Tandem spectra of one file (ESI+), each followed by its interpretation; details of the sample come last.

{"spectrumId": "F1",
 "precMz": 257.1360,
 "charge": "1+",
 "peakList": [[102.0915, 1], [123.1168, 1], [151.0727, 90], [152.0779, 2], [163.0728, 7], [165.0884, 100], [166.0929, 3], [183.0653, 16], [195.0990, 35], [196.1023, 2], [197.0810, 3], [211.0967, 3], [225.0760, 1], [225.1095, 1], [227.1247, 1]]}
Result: Best ion formula, uncertain: C9H17N6O3+. (p = 0.64). RT 3.0 min.
Assigned peaks: 195.0990 = C7H11N6O+ (loss of C2H6O2) | 165.0884 = C6H9N6+ (loss of C3H8O3) | 163.0728 = C6H7N6+ (loss of C3H10O3)
Structure candidates for C9H16N6O3 [M+H]+, most likely first: COCNc1nc(NCC=O)nc(NCOC)n1: 11% | N-[4,6-bis(methoxymethylamino)-1,3,5-triazin-2-yl]acetamide, COCNc1nc(NCOC)nc(NC(C)=O)n1: 5% | something else: 84%

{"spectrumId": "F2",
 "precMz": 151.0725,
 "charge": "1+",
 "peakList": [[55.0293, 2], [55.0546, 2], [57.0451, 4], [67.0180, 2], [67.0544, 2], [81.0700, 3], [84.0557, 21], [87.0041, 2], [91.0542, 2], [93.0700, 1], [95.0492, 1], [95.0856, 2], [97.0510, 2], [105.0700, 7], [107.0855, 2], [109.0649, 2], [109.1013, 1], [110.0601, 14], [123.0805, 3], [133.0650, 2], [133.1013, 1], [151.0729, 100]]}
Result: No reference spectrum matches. Formula: undetermined. Small ions: 110.0601 C6H8NO+, 109.0649 C7H9O+, 97.0510 C3H5N4+, 95.0856 C7H11+, 95.0492 C6H7O+, 84.0557 C3H6N3+, 81.0700 C6H9+, 67.0544 C5H7+, 57.0451 C2H5N2+, 55.0546 C4H7+. RT 3.1 min.

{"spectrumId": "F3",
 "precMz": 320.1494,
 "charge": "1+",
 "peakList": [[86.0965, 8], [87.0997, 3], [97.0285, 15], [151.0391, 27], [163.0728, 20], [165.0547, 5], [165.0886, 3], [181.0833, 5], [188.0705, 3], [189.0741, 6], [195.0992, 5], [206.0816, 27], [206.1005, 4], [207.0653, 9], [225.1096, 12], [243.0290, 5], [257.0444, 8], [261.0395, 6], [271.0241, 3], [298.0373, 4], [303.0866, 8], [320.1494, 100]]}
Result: Best ion formula, uncertain: C17H22NO5+. RT 3.1 min.

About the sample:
Species: Alternaria
Mass spectrometer: Q Exactive
Study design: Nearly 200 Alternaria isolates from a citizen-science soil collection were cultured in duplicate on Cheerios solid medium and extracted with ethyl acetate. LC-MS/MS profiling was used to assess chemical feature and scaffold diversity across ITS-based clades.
Material: fungal culture extract
Time: 3 weeks
Method: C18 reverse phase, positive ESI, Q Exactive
Extract: ethyl acetate
Project: Chemical and Genetic Fungal Diversity
MassIVE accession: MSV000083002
